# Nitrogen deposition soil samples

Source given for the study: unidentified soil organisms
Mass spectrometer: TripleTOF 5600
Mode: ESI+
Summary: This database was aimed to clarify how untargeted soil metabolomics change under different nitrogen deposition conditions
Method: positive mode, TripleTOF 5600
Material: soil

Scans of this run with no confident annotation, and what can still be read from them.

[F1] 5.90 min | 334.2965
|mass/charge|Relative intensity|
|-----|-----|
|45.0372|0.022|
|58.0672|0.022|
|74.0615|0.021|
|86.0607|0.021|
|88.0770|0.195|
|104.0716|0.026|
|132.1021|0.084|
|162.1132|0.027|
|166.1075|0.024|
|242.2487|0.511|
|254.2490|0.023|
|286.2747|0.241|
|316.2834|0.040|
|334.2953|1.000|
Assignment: Likely formula C18H39NO4 ([M+H]+, ion C18H40NO4+). Confidence 0.85.
Fragment ions: 74.0615 = C3H8NO+ | 86.0607 = C4H8NO+ | 88.0770 = C4H10NO+ | 104.0716 = C4H10NO2+ | 132.1021 = C6H14NO2+ | 162.1132 = C7H16NO3+ | 166.1075 = C6H16NO4+ | 242.2487 = C15H32NO+ (C3H8O3 lost) | 254.2490 = C16H32NO+ (C2H8O3 lost) | 286.2747 = C17H36NO2+ (CH4O2 lost) | 316.2834 = C18H38NO3+ (H2O lost) | 334.2953 = C18H40NO4+ precursor
Possible structures for C18H39NO4 [M+H]+ (probability): CCCCCCCCCCCC[N+]([O-])(CCO)CCOCCO (in silico) (0.12) | 3-[2,3-dihydroxypropyl(dodecyl)amino]propane-1,2-diol, CCCCCCCCCCCCN(CC(O)CO)CC(O)CO (0.12) | something else (0.76)

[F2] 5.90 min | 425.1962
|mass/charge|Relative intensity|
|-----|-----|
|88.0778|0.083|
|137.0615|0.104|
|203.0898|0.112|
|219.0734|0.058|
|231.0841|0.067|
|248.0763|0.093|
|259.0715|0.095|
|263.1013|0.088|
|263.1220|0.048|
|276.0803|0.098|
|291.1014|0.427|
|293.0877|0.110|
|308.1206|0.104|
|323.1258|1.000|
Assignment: Likely formula C25H28O6 ([M+H]+, ion C25H29O6+). This scan alone may not settle the call. Confidence 0.70.
Fragment ions: 203.0898 = C9H15O5+ | 291.1014 = C19H15O3+ | 323.1258 = C20H19O4+
Possible structures for C25H30O7 [M+H-H2O]+ (probability): COc1cc(C2Oc3c(OC)cc(C=CCO)cc3C2COC(=O)CC(C)C)ccc1O (in silico) (0.10) | something else (0.90)

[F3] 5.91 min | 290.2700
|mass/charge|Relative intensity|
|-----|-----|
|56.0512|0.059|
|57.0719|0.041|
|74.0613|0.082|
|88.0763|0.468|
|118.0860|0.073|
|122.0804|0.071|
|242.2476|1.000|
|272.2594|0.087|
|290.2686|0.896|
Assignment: Likely formula C16H35NO3 ([M+H]+, ion C16H36NO3+). Likely class: Organonitrogen compounds. This scan alone may not settle the call. Confidence 0.84.
Fragment ions: 74.0613 = C3H8NO+ | 88.0763 = C4H10NO+ | 118.0860 = C5H12NO2+ | 122.0804 = C4H12NO3+ | 242.2476 = C15H32NO+ (CH4O2 lost) | 272.2594 = C16H34NO2+ (H2O lost) | 290.2686 = C16H36NO3+ precursor
Possible structures for C16H35NO3 [M+H]+ (probability): N,N-bis(2-hydroxyethyl)dodecan-1-amine oxide, CCCCCCCCCCCC[N+]([O-])(CCO)CCO (0.44) | something else (0.56)

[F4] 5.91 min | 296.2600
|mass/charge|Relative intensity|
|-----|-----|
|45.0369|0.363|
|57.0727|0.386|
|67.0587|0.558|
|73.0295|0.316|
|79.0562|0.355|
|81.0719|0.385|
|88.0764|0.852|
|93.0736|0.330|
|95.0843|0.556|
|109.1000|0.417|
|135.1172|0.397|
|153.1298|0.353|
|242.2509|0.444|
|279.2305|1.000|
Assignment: Ion formula probably C18H34NO2+.

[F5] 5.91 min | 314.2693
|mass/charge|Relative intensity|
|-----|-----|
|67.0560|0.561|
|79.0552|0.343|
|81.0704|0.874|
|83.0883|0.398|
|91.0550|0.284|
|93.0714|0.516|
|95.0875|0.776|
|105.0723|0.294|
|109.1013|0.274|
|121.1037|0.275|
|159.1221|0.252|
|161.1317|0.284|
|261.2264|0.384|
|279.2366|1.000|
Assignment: Composition C18H36NO3+; not identified further. This scan alone may not settle the call.

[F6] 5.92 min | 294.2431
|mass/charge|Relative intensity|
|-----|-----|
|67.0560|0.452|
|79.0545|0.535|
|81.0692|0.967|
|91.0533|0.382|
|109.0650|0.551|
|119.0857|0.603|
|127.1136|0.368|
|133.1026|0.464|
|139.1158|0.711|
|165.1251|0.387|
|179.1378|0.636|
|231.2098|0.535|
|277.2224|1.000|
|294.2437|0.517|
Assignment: Ion formula probably C18H32NO2+. Confidence 0.87.
Fragment ions: 79.0545 = C6H7+ | 81.0692 = C6H9+ | 91.0533 = C7H7+ | 109.0650 = C7H9O+ | 119.0857 = C9H11+ | 133.1026 = C10H13+ | 231.2098 = C17H27+ (CH5NO2 lost) | 294.2437 = C18H32NO2+ precursor

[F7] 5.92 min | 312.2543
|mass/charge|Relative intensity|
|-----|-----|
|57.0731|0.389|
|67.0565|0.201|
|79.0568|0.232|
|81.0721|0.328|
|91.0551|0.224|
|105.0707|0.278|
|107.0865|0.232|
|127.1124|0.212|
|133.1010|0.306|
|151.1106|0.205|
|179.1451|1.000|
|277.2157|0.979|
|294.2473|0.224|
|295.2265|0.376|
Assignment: Composition C18H34NO3+; not identified further. Confidence 1.00.
Fragment ions: 91.0551 = C7H7+ | 105.0707 = C8H9+ | 107.0865 = C8H11+ | 127.1124 = C8H15O+ | 133.1010 = C10H13+ | 151.1106 = C10H15O+ | 277.2157 = C18H29O2+ (H2O + NH3 lost) | 295.2265 = C18H31O3+ (NH3 lost)

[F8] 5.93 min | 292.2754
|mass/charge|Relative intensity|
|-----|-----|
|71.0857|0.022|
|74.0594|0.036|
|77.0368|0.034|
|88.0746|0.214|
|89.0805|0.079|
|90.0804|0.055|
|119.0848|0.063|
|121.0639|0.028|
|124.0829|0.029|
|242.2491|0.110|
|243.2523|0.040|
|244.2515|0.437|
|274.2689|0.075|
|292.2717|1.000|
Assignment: Low-mass fragments fit 88.0746 C4H10NO+, 74.0594 C3H8NO+.

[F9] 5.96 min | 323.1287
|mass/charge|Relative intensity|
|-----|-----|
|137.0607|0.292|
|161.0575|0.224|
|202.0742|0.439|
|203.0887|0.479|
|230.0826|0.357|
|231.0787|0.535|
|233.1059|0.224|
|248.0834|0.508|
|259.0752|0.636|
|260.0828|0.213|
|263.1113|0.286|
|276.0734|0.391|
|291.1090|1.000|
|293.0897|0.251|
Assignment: Likely formula C20H18O4 ([M+H]+, ion C20H19O4+). Much of the strong signal is not assigned to this ion.

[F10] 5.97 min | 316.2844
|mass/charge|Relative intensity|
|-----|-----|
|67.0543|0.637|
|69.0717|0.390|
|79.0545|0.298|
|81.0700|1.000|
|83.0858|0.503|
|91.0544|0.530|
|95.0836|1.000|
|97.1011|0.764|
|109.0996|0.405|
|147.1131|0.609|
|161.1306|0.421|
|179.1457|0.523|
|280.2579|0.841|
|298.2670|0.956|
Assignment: Composition C18H38NO3+; not identified further. This scan alone may not settle the call. Much of the strong signal is not assigned to this ion.

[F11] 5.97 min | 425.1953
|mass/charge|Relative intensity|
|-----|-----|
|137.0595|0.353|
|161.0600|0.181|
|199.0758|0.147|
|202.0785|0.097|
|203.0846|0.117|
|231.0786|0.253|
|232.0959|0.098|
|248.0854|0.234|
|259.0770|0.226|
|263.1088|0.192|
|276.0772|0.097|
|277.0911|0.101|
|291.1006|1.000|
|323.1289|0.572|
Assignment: Likely formula C25H28O6 ([M+H]+, ion C25H29O6+). Likely class: 2-arylbenzofuran flavonoids. Confidence 0.74.
Fragment ions: 137.0595 = C8H9O2+ | 161.0600 = C10H9O2+ | 199.0758 = C13H11O2+ | 203.0846 = C16H11+ | 231.0786 = C17H11O+ | 263.1088 = C18H15O2+ | 291.1006 = C19H15O3+ | 323.1289 = C20H19O4+
Possible structures for C25H30O7 [M+H-H2O]+ (probability): COc1cc(C2Oc3c(OC)cc(C=CCO)cc3C2COC(=O)CC(C)C)ccc1O (in silico) (0.11) | something else (0.89)

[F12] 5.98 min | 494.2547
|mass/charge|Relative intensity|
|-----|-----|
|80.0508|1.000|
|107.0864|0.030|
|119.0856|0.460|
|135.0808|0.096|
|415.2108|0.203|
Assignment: Low-mass fragments fit 119.0856 C9H11+, 80.0508 C5H6N+. Candidate ion formulas, none certain: C29H36NO6+ 0.43; C26H40NO6S+ 0.09.

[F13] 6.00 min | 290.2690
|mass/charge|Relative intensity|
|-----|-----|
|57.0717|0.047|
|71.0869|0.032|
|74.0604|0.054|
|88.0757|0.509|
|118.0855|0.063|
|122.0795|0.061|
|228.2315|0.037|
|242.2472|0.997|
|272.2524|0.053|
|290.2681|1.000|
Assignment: Likely formula C16H35NO3 ([M+H]+, ion C16H36NO3+). Likely class: Organonitrogen compounds. Confidence 0.88.
Fragment ions: 74.0604 = C3H8NO+ | 88.0757 = C4H10NO+ | 118.0855 = C5H12NO2+ | 242.2472 = C15H32NO+ (CH4O2 lost) | 290.2681 = C16H36NO3+ precursor
Possible structures for C16H35NO3 [M+H]+ (probability): N,N-bis(2-hydroxyethyl)dodecan-1-amine oxide, CCCCCCCCCCCC[N+]([O-])(CCO)CCO (0.49) | something else (0.51)

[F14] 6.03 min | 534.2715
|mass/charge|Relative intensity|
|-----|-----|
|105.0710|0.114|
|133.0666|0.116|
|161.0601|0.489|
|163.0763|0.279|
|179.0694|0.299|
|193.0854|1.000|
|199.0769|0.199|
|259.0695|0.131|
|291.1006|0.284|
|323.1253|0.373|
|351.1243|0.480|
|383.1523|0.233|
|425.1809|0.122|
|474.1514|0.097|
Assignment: Likely formula C28H36O9 ([M+NH4]+, ion C28H40NO9+). Confidence 0.84.
Fragment ions: 105.0710 = C8H9+ | 161.0601 = C10H9O2+ | 163.0763 = C10H11O2+ | 179.0694 = C10H11O3+ | 193.0854 = C11H13O3+ | 199.0769 = C13H11O2+ | 291.1006 = C19H15O3+ | 425.1809 = C21H29O9+

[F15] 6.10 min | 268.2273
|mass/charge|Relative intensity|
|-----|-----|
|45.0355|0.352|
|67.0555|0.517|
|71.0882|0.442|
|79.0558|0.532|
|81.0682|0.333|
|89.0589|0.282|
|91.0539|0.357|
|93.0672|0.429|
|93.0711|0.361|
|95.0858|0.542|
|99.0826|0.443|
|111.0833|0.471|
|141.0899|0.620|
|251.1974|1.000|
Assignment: Composition C16H30NO2+; not identified further.

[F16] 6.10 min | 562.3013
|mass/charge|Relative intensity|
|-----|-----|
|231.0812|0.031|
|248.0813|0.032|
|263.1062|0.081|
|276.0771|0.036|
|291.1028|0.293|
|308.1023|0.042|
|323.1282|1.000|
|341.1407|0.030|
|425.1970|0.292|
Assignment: Ion formula probably C30H44NO9+. Much of the strong signal is not assigned to this ion.

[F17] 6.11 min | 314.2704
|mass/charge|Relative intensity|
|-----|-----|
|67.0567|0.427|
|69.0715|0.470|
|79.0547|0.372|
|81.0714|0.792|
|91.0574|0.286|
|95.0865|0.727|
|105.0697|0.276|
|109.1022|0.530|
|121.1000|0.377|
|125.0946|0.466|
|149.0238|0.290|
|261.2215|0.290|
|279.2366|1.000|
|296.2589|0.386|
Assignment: Composition C18H36NO3+; not identified further.

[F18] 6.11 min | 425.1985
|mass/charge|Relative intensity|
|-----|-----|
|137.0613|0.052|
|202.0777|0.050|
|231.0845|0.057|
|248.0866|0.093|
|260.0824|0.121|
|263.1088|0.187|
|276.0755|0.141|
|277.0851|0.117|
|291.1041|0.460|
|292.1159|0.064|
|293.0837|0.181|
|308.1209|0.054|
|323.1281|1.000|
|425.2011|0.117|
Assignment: Likely formula C25H28O6 ([M+H]+, ion C25H29O6+). Confidence 0.70.
Fragment ions: 231.0845 = C10H15O6+ | 263.1088 = C18H15O2+ | 277.0851 = C18H13O3+ | 291.1041 = C19H15O3+ | 323.1281 = C20H19O4+

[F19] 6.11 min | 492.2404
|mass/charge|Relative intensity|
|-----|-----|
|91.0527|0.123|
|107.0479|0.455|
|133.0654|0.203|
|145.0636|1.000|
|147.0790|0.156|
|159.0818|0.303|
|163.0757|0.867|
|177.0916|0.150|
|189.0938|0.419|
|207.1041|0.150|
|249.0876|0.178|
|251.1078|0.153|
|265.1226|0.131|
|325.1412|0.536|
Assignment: No annotation.

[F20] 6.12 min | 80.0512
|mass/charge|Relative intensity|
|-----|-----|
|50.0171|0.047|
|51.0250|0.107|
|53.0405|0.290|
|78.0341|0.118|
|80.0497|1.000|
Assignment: Composition C5H6N+; not identified further.

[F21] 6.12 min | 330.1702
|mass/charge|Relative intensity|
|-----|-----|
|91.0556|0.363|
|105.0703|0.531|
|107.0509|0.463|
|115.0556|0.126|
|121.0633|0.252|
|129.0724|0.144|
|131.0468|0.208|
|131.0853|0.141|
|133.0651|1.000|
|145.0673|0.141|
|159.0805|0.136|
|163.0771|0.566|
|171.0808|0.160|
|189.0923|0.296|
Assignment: [M+NH4]+ of C19H20O4; a weak lead is c1cc(OCC2CO2)ccc1Cc1ccc(OCC2CO2)cc1 or something close to it. Likely class: Benzene and substituted derivatives. Confidence 0.57.
Fragment ions: 91.0556 = C7H7+ | 105.0703 = C8H9+ | 115.0556 = C9H7+ | 131.0853 = C10H11+ | 133.0651 = C9H9O+ | 159.0805 = C11H11O+ | 171.0808 = C12H11O+ | 189.0923 = C12H13O2+
Possible structures for C19H20O4 [M+NH4]+ (probability): c1cc(OCC2CO2)ccc1Cc1ccc(OCC2CO2)cc1 (0.30) | c1ccc(OCC2CO2)c(Cc2ccccc2OCC2CO2)c1 (0.12) | c1ccc(OCC2CO2)c(Cc2ccc(OCC3CO3)cc2)c1 (0.07) | something else (0.51)

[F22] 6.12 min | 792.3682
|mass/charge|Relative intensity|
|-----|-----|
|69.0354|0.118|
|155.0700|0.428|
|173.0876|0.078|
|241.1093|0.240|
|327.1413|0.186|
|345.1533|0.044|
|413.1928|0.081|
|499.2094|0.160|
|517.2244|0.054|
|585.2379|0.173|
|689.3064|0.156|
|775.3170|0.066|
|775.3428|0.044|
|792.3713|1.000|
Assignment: Ion formula probably C36H58NO18+. Confidence 0.82.
Fragment ions: 155.0700 = C8H11O3+ | 327.1413 = C16H23O7+ | 345.1533 = C16H25O8+ | 517.2244 = C24H37O12+ | 585.2379 = C24H41O16+ | 689.3064 = C32H49O16+ | 775.3428 = C36H55O18+ (NH3 lost) | 792.3713 = C36H58NO18+ precursor

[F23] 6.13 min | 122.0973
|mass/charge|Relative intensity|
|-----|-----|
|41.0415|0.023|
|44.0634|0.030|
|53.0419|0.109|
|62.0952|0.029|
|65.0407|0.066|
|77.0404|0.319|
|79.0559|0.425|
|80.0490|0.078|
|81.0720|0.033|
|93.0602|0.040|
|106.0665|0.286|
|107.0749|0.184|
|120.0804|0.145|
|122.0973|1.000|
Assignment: Composition C8H12N+; not identified further. This scan alone may not settle the call.

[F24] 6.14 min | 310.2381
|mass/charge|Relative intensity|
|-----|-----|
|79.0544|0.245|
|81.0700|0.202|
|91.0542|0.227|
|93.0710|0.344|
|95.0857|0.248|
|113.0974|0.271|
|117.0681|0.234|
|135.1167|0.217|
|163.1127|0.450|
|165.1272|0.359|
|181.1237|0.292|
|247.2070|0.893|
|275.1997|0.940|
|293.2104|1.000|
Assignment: A weak lead: FA 18:3;O2 amide, C18H31NO3, [M+H]+. Confidence 0.53.
Fragment ions: 79.0544 = C6H7+ | 81.0700 = C6H9+ | 91.0542 = C7H7+ | 93.0710 = C7H9+ | 95.0857 = C7H11+ | 113.0974 = C7H13O+ | 135.1167 = C10H15+ | 163.1127 = C11H15O+ | 165.1272 = C11H17O+ | 181.1237 = C11H17O2+ | 247.2070 = C17H27O+ (CH5NO2 lost) | 275.1997 = C18H27O2+ (H2O + NH3 lost) | 293.2104 = C18H29O3+ (NH3 lost)

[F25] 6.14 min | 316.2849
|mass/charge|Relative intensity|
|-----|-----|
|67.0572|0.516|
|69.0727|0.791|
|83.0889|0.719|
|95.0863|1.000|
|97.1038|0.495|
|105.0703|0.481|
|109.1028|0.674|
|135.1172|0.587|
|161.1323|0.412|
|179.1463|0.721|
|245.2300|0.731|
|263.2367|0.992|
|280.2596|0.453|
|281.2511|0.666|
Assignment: Composition C18H38NO3+; not identified further. This scan alone may not settle the call. Much of the strong signal is not assigned to this ion.

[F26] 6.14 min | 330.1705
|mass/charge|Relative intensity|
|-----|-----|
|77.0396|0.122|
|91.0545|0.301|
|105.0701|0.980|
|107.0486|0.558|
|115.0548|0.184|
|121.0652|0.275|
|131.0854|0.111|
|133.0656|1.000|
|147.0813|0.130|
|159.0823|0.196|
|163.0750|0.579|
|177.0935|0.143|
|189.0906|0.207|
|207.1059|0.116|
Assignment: [M+NH4]+ of C19H20O4; a weak lead is c1cc(OCC2CO2)ccc1Cc1ccc(OCC2CO2)cc1 or something close to it. Likely class: Benzene and substituted derivatives. Confidence 0.56.
Fragment ions: 77.0396 = C6H5+ | 91.0545 = C7H7+ | 105.0701 = C8H9+ | 107.0486 = C7H7O+ | 115.0548 = C9H7+ | 121.0652 = C8H9O+ | 131.0854 = C10H11+ | 133.0656 = C9H9O+ | 147.0813 = C10H11O+ | 163.0750 = C10H11O2+ | 189.0906 = C12H13O2+
Possible structures for C19H20O4 [M+NH4]+ (probability): c1cc(OCC2CO2)ccc1Cc1ccc(OCC2CO2)cc1 (0.30) | c1ccc(OCC2CO2)c(Cc2ccccc2OCC2CO2)c1 (0.12) | c1ccc(OCC2CO2)c(Cc2ccc(OCC3CO3)cc2)c1 (0.07) | something else (0.51)

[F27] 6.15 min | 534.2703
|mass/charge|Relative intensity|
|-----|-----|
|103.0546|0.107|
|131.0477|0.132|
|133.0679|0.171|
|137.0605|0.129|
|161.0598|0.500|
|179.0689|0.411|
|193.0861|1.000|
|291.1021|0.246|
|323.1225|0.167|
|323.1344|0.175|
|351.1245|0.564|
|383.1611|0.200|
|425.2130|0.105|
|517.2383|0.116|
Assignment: Likely formula C28H36O9 ([M+NH4]+, ion C28H40NO9+). Confidence 0.85.
Fragment ions: 103.0546 = C8H7+ | 131.0477 = C9H7O+ | 137.0605 = C8H9O2+ | 161.0598 = C10H9O2+ | 179.0689 = C10H11O3+ | 193.0861 = C11H13O3+ | 291.1021 = C19H15O3+ | 323.1344 = C13H23O9+ | 425.2130 = C22H33O8+

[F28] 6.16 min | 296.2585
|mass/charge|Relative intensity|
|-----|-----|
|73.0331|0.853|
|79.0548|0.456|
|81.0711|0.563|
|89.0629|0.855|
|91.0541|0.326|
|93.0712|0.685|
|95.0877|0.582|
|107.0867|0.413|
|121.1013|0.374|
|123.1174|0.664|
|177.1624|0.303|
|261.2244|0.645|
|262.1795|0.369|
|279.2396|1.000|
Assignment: Composition C18H34NO2+; not identified further. Much of the strong signal is not assigned to this ion.

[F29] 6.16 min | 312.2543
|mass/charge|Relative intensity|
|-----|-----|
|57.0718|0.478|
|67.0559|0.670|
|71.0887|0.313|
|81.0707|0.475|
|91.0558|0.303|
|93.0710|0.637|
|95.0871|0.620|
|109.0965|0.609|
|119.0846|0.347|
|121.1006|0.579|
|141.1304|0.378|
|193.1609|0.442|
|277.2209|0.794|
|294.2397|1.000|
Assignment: Composition C18H34NO3+; not identified further. This scan alone may not settle the call.
